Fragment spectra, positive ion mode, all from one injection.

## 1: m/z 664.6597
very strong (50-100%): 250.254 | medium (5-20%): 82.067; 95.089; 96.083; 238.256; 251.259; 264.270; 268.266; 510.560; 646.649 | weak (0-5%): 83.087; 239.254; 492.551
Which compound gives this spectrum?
Fragment formulas: 646.649 C43H84NO2+, 268.266 C17H34NO+, 264.270 C18H34N+, 250.254 C17H32N+. Ion C43H86NO3+, likely [M+H]+ of C43H85NO3; structure open. It comes off at 9.0 min.

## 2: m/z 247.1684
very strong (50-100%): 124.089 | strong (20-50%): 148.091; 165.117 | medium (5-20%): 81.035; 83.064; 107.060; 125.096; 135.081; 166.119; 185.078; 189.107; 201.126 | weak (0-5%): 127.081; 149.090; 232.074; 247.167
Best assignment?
Best ion formula, uncertain: C16H23O2+. This scan alone may not settle the call. It comes off at 8.4 min.

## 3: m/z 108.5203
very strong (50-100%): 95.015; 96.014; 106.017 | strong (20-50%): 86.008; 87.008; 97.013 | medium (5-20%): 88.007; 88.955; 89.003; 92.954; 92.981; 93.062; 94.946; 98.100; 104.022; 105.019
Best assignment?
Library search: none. Formula: undetermined. It comes off at 9.3 min.

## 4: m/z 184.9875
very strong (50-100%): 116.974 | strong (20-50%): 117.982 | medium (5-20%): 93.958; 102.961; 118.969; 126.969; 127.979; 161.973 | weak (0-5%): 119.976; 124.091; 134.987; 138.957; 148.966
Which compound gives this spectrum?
Likely inorganic or metal-containing ion. It comes off at 9.3 min.

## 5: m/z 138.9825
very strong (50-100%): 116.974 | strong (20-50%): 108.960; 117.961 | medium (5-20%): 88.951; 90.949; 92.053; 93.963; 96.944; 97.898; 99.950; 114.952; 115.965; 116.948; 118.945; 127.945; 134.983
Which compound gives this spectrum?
Likely inorganic or metal-containing ion. This scan alone may not settle the call. It comes off at 9.3 min.

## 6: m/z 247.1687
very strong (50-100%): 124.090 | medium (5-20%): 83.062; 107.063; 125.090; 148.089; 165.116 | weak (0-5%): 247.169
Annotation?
Best ion formula, uncertain: C12H19N6+. The call may need more than this one scan. Much of the strong signal is not assigned to this ion. It comes off at 9.2 min.

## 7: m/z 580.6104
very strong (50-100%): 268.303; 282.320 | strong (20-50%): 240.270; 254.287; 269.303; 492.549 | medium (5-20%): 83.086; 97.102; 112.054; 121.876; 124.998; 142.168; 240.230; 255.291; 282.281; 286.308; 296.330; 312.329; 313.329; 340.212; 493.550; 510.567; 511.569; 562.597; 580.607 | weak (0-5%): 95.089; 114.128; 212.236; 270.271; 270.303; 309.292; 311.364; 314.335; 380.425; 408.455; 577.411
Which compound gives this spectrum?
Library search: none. Formula: undetermined. Small ions: 97.102 C7H13+, 83.086 C6H11+. It comes off at 8.2 min.

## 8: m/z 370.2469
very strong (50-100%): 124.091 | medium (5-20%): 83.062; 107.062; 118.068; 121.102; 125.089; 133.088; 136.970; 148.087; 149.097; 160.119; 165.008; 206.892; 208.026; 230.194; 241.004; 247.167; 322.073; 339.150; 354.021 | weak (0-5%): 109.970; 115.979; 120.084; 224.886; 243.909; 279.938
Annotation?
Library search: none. Formula: undetermined. Small ions: 149.097 C10H13O+, 121.102 C9H13+, 83.062 C4H7N2+. It comes off at 9.3 min.

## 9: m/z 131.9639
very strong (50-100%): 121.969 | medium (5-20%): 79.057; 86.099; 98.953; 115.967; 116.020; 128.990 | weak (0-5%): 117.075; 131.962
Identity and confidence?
Likely inorganic or metal-containing ion. It comes off at 8.5 min.

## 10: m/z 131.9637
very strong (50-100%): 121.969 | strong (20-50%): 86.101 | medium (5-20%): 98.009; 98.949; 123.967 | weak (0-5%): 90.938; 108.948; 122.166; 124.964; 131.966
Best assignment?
Likely inorganic or metal-containing ion. This scan alone may not settle the call. It comes off at 9.0 min.

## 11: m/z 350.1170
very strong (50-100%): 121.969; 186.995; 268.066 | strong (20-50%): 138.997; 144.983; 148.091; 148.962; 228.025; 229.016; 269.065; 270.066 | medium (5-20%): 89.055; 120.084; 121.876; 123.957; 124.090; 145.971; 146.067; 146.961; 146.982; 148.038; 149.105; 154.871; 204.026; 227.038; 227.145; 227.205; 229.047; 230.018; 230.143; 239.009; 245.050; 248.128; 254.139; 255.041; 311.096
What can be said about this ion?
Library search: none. Tentative formulas, best first: C16H20N3O4S+ 0.59. If right, neutral C16H19N3O4S, [M+H]+. Under C16H20N3O4S+: peaks explained: 268.066 C12H14NO4S+, 148.091 C5H14N3S+, 138.997 C5H3N2OS+. It comes off at 9.2 min.

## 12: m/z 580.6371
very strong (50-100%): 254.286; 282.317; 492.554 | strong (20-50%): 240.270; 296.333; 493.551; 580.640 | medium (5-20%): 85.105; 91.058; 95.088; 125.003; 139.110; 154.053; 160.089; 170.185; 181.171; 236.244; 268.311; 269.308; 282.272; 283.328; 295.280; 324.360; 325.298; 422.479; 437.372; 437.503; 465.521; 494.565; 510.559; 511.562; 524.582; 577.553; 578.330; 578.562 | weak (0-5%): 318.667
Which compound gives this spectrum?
Fragments: 510.559 C34H72NO+, 492.554 C34H70N+, 296.333 C20H42N+, 282.317 C19H40N+, 254.286 C17H36N+, 240.270 C16H34N+. Best ion formula, uncertain: C39H82NO+. It comes off at 8.6 min.

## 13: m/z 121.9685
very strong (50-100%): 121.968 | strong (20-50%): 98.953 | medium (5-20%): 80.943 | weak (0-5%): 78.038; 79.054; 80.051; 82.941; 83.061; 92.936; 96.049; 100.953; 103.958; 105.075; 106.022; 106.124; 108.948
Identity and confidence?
Likely inorganic or metal-containing ion. It comes off at 8.3 min.

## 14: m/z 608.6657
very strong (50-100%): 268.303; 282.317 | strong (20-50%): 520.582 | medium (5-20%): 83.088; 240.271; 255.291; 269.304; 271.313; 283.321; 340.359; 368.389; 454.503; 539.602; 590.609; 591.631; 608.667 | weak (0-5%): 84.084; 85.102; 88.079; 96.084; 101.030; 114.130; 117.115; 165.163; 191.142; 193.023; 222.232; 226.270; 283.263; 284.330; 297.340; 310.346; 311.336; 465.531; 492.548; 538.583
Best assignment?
Best ion formula, uncertain: C41H86NO+. This scan alone may not settle the call. It comes off at 8.8 min.

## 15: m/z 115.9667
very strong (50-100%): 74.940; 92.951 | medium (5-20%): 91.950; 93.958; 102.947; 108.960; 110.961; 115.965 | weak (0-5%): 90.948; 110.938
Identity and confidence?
Likely inorganic or metal-containing ion. It comes off at 9.3 min.

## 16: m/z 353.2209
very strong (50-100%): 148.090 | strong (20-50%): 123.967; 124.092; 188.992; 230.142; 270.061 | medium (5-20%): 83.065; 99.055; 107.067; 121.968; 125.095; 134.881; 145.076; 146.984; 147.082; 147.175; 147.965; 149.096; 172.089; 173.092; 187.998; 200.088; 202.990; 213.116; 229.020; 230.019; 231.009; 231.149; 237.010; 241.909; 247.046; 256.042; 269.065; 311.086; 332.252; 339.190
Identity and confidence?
Best ion formula, uncertain: C22H29N2O2+. This scan alone may not settle the call. Much of the strong signal is not assigned to this ion. It comes off at 9.3 min.

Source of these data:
MS platform: maXis
Run type: pooled QC
Title: Molecular changes associated with cutaneous leishmaniasis
